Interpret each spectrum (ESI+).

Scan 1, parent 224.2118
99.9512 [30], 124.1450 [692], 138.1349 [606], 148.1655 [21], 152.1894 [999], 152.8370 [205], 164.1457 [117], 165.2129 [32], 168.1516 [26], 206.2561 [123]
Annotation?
Ion formula C13H26N3+; adduct and structure open. A better scan would help confirm this. Much of the strong signal is not assigned to this ion. Eluted at 2121 s.

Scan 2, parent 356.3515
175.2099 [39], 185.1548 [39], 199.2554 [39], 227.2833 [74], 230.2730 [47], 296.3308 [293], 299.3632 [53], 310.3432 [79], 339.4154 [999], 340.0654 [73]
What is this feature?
Ion formula probably C22H46NO2+. Much of the strong signal is not assigned to this ion. Eluted at 2122 s.

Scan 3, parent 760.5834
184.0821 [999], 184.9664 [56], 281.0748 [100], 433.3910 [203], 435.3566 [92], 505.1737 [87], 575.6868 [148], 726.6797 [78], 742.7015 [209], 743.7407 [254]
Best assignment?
Ion formula probably C42H83NO8P+. Eluted at 2123 s.

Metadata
Organism or sample type: Homo sapiens
Instrument: LTQ Orbitrap Velos
Material: primary human airway epithelial cells
Method: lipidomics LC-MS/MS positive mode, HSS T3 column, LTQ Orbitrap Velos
Treatment: icMERS-CoV infection
Time: 12 h
Title: Primary human airway epithelial cells lipidome response to an icMERS coronavirus MHAE003
MassIVE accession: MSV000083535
